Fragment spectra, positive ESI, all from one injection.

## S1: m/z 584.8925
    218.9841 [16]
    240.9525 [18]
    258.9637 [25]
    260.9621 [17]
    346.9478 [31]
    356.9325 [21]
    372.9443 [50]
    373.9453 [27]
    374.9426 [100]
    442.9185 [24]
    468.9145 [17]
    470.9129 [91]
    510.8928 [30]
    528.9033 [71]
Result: Reads as inorganic or metal-containing ion. Observed at 0.6 min.

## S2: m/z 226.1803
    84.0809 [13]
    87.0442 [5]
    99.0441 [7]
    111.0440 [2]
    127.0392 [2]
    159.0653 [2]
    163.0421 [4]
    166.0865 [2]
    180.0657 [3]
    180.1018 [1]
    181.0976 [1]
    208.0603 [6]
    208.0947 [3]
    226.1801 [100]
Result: Ion C13H24NO2+, likely [M+H]+ of C13H23NO2; structure open. Observed at 0.8 min.

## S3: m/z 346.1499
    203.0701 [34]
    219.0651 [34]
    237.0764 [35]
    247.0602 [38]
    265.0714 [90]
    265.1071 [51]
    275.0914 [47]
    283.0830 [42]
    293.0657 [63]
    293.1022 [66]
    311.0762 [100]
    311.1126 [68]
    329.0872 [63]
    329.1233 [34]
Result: Reads as metal adduct ion. Observed at 0.8 min.

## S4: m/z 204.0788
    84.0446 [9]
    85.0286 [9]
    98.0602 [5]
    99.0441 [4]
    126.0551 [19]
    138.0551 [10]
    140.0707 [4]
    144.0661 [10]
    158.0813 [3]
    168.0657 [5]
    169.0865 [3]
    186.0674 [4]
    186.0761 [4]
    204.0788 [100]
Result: Ranked ion formulas (unconfirmed): C8H15NO3P+ 0.61. Mass differences fit H2O to 186.0674. Low-mass fragments fit 140.0707 C7H10NO2+, 126.0551 C6H8NO2+, 99.0441 C5H7O2+, 98.0602 C5H8NO+, 85.0286 C4H5O2+, 84.0446 C4H6NO+. Observed at 0.9 min.

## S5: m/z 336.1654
    87.0442 [14] <C4H7O2+>
    98.0603 [8] <C5H8NO+>
    99.0442 [8] <C5H7O2+>
    101.0598 [44] <C5H9O2+>
    104.1069 [11] <C5H14NO+>
    125.0598 [9] <C7H9O2+>
    176.0920 [100] <C7H14NO4+>
    232.1183 [19] <C10H18NO5+>
    255.0871 [9] <C12H15O6+ (C2H11NO2 lost)>
    265.0703 [9]
    283.0811 [11]
    301.0900 [8]
    318.1438 [15]
    319.1295 [10]
Result: Ion formula probably C14H26NO8+. Observed at 0.9 min.
Structure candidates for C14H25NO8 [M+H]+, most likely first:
  0.20 Validoxylamine A, OCC1=CC(NC2CC(CO)C(O)C(O)C2O)C(O)C(O)C1O
  0.80 not listed

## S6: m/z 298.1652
    87.0443 [3] <C4H7O2+>
    111.0441 [2] <C6H7O2+>
    127.0389 [3] <C6H7O3+>
    139.0390 [2] <C7H7O3+>
    180.1020 [2] <C10H14NO2+>
    234.0761 [2]
    252.1242 [3] <C13H18NO4+ (C2H6O lost)>
    252.1602 [2] <C14H22NO3+ (CH2O2 lost)>
    253.1180 [3]
    280.0767 [4]
    280.1260 [4]
    280.1567 [4]
    281.1130 [5]
    298.1656 [100] <precursor>
Result: Ion formula probably C15H24NO5+. Observed at 1.0 min.

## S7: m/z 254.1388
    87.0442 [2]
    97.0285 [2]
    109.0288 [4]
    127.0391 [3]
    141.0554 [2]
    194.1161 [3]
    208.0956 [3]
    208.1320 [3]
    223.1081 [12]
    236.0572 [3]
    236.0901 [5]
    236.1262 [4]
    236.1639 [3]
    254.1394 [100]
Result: The ion is C13H20NO4+. This ion alone may not settle the call. Observed at 1.0 min.

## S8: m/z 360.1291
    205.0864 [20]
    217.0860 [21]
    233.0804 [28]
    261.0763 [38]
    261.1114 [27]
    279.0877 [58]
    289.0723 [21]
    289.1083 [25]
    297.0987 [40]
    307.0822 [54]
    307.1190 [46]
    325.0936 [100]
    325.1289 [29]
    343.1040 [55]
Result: Ion C15H22NO9+, likely [M+NH4]+ of C15H18O9; structure open. Observed at 1.8 min.

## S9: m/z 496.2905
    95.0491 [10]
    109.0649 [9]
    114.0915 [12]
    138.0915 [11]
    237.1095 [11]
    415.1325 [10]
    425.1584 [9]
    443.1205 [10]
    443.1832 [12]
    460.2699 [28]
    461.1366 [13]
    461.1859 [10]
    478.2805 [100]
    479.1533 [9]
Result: Ranked ion formulas (unconfirmed): C26H42NO8+ 0.88. Under C26H42NO8+: fragment formulas: 478.2805 C26H40NO7+, 460.2699 C26H38NO6+, 138.0915 C8H12NO+, 114.0915 C6H12NO+, 109.0649 C7H9O+, 95.0491 C6H7O+. Mass differences fit H2O to 478.2805, 2 H2O to 460.2699. Observed at 4.2 min.

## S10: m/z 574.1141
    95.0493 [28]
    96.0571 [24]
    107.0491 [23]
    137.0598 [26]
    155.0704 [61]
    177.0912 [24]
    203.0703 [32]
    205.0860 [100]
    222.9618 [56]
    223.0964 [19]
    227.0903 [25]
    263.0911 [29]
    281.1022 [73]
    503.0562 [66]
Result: Ranked ion formulas (unconfirmed): C17H30NNaO17P+ 0.36; C33H20NO9+ 0.29. Low-mass fragments fit 155.0704 C8H11O3+, 137.0598 C8H9O2+, 107.0491 C7H7O+, 95.0493 C6H7O+. Observed at 4.6 min.

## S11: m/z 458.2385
    95.0492 [43] <C6H7O+>
    109.0648 [70] <C7H9O+>
    121.0648 [42] <C8H9O+>
    123.0806 [40] <C8H11O+>
    139.0754 [43] <C8H11O2+>
    141.0910 [40] <C8H13O2+>
    313.1431 [37] <C19H21O4+>
    331.1541 [38] <C19H23O5+>
    341.1381 [42] <C20H21O5+>
    359.1491 [66] <C20H23O6+ (C2H13NO3 lost)>
    377.1596 [60] <C20H25O7+ (C2H11NO2 lost)>
    387.1418 [47]
    405.1557 [93]
    423.1696 [100]
Result: Ion formula probably C22H36NO9+. This spectrum alone may not be enough to confirm it. Observed at 4.7 min.

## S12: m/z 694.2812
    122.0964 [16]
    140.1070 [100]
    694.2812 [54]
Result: Ranked ion formulas (unconfirmed): C44H40NO7+ 0.15. Low-mass fragments fit 140.1070 C8H14NO+, 122.0964 C8H12N+. Observed at 4.9 min.

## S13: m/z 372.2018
    245.1173 [33] <C15H17O3+>
    263.1282 [26] <C15H19O4+>
    273.1488 [39] <C17H21O3+ (CH9NO4 lost)>
    277.1074 [26] <C15H17O5+ (C3H13NO2 lost)>
    291.1231 [55] <C16H19O5+ (C2H11NO2 lost)>
    291.1593 [50] <C17H23O4+ (CH7NO3 lost)>
    301.1440 [32] <C18H21O4+ (H9NO3 lost)>
    309.1335 [47] <C16H21O6+ (C2H9NO lost)>
    319.1176 [42]
    319.1544 [73] <C18H23O5+ (2 H2O + NH3 lost)>
    337.1281 [100]
    337.1653 [95] <C18H25O6+ (H2O + NH3 lost)>
    355.1390 [51]
    355.1757 [31] <C18H27O7+ (NH3 lost)>
Result: Ion C18H30NO7+, likely [M+NH4]+ of C18H26O7; structure open. Observed at 5.4 min.

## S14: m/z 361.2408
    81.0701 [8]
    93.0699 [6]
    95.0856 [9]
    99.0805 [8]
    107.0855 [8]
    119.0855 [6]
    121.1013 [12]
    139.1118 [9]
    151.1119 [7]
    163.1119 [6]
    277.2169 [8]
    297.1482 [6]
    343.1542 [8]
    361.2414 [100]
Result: Ranked ion formulas (unconfirmed): C19H37O4S+ 0.23. Low-mass fragments fit 151.1119 C10H15O+, 139.1118 C9H15O+, 121.1013 C9H13+, 119.0855 C9H11+, 107.0855 C8H11+, 99.0805 C6H11O+, 95.0856 C7H11+, 93.0699 C7H9+, 81.0701 C6H9+. Observed at 5.8 min.

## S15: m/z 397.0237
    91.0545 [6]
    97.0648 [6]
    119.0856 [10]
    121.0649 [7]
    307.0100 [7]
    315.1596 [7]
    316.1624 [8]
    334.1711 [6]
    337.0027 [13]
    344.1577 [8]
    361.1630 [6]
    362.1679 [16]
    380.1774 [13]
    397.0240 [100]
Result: Mass differences fit C2H4O2 to 337.0027. Low-mass fragments fit 121.0649 C8H9O+, 119.0856 C9H11+, 97.0648 C6H9O+, 91.0545 C7H7+. Observed at 6.0 min.

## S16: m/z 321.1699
    109.0649 [28] <C7H9O+>
    135.0804 [22] <C9H11O+>
    151.0754 [27] <C9H11O2+>
    175.0757 [24] <C11H11O2+>
    175.1121 [22] <C12H15O+>
    203.1067 [21] <C13H15O2+>
    215.1433 [21] <C15H19O+>
    243.1382 [32] <C16H19O2+ (C2H6O3 lost)>
    257.1539 [33] <C17H21O2+ (CH2O2 + H2O lost)>
    261.1488 [32] <C16H21O3+ (C2H4O2 lost)>
    275.1652 [31] <C17H23O3+ (CH2O2 lost)>
    285.1496 [42] <C18H21O3+ (2 H2O lost)>
    303.1604 [83]
    321.1710 [100] <precursor>
Result: Ion C18H25O5+, likely [M+H]+ of C18H24O5; structure open. Observed at 6.3 min.

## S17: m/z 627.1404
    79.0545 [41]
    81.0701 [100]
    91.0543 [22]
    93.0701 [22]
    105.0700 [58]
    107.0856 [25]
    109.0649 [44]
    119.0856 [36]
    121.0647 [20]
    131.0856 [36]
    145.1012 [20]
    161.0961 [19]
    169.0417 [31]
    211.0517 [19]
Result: Low-mass fragments fit 145.1012 C11H13+, 131.0856 C10H11+, 121.0647 C8H9O+, 119.0856 C9H11+, 109.0649 C7H9O+, 107.0856 C8H11+, 105.0700 C8H9+, 93.0701 C7H9+, 91.0543 C7H7+, 81.0701 C6H9+, 79.0545 C6H7+. Observed at 6.4 min.

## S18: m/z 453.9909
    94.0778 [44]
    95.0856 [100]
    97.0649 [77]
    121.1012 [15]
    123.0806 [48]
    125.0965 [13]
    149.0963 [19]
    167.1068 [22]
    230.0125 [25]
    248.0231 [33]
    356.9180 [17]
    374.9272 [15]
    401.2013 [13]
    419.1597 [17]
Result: Ranked ion formulas (unconfirmed): C11H15NNaO13P2+ 0.29. Low-mass fragments fit 167.1068 C10H15O2+, 149.0963 C10H13O+, 125.0965 C8H13O+, 123.0806 C8H11O+, 121.1012 C9H13+, 97.0649 C6H9O+, 95.0856 C7H11+. Observed at 6.6 min.

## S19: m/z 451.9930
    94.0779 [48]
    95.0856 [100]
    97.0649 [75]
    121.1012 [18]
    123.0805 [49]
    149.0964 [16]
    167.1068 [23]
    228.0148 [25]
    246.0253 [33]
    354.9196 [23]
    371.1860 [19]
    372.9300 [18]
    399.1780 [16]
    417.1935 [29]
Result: Low-mass fragments fit 167.1068 C10H15O2+, 149.0964 C10H13O+, 123.0805 C8H11O+, 121.1012 C9H13+, 97.0649 C6H9O+, 95.0856 C7H11+. Observed at 6.6 min.

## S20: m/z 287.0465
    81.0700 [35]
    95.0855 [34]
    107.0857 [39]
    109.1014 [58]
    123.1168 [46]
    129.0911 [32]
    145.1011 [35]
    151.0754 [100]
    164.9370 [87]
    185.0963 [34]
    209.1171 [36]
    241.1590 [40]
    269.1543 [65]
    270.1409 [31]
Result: Low-mass fragments fit 81.0700 C6H9+. Observed at 6.6 min.

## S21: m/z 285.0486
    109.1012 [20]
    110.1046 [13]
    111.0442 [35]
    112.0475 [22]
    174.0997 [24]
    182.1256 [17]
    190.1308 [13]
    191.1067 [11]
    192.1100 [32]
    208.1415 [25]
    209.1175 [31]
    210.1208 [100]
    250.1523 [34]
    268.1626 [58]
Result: The ion is C13H18BrO2+. This ion alone may not settle the call. Some main peaks are unassigned, so the spectrum may be mixed. Observed at 6.6 min.

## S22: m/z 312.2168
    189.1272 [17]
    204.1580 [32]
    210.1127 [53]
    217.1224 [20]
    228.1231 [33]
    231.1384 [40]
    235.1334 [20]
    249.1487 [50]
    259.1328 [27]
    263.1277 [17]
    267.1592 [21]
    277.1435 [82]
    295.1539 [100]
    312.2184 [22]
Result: Ion formula probably C17H30NO4+. This ion alone may not settle the call. Observed at 6.7 min.

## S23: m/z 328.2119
    105.0700 [9] <C8H9+>
    109.0648 [5] <C7H9O+>
    119.0856 [100] <C9H11+>
    123.0805 [16] <C8H11O+>
    147.0805 [50] <C10H11O+>
    165.0911 [27] <C10H13O2+>
    166.0989 [54] <C10H14O2+•>
    183.1015 [10] <C10H15O3+>
    265.1441 [5] <C15H21O4+ (C2H9NO lost)>
    279.1226 [5]
    293.0035 [10]
    293.1385 [8]
    311.0142 [6]
    311.1487 [6]
Result: Ion formula probably C17H30NO5+. Observed at 6.8 min.

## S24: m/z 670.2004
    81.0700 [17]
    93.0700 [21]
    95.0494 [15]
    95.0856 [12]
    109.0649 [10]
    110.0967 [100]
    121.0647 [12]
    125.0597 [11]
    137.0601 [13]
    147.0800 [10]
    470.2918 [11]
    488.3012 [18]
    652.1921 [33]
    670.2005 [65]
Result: Ranked ion formulas (unconfirmed): C26H40NO17S+ 0.43. Low-mass fragments fit 137.0601 C8H9O2+, 125.0597 C7H9O2+, 121.0647 C8H9O+, 110.0967 C7H12N+, 109.0649 C7H9O+, 95.0856 C7H11+, 95.0494 C6H7O+, 93.0700 C7H9+, 81.0700 C6H9+. Observed at 7.0 min.

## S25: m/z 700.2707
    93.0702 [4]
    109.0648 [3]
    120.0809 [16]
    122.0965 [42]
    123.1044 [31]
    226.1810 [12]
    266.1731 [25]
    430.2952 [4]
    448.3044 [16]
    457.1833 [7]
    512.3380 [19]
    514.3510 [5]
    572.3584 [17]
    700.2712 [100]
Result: Low-mass fragments fit 122.0965 C8H12N+, 120.0809 C8H10N+, 109.0648 C7H9O+, 93.0702 C7H9+. Observed at 7.2 min.

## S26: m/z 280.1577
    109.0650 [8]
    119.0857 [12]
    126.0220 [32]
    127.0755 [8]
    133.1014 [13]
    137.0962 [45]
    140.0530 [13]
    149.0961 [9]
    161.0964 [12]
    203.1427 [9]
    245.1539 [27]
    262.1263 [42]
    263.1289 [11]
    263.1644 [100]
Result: The ion is C12H26NO4S+. Some main peaks are unassigned, so the spectrum may be mixed. Observed at 7.6 min.

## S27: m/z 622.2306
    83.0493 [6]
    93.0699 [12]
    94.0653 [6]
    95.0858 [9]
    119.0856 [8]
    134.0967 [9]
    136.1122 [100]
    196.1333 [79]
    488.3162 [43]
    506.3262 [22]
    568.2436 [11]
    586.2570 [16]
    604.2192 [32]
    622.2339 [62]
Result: Mass differences fit H2O to 604.2192. Low-mass fragments fit 136.1122 C9H14N+, 134.0967 C9H12N+, 119.0856 C9H11+, 95.0858 C7H11+, 94.0653 C6H8N+, 93.0699 C7H9+, 83.0493 C5H7O+. Observed at 7.6 min.

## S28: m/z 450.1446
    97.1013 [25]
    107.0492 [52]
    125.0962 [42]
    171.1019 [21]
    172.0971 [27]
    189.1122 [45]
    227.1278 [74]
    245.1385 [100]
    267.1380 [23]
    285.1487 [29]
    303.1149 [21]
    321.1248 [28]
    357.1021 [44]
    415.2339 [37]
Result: Low-mass fragments fit 172.0971 C8H14NO3+, 171.1019 C9H15O3+, 125.0962 C8H13O+, 107.0492 C7H7O+, 97.1013 C7H13+. Observed at 7.7 min.

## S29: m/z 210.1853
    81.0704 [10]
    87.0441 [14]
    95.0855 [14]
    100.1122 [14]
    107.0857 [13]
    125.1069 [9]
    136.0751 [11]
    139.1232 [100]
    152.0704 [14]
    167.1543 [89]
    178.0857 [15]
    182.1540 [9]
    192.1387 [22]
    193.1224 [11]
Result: Ion formula probably C13H24NO+. Observed at 7.7 min.

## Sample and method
Source given for the study: Ocean Environmental Samples
Acquired on: Q Exactive
Sample metadata: method: Q Exactive LC-MS
Dataset: 220420 PlumesBlooms EnvMetabOrbi
Accession: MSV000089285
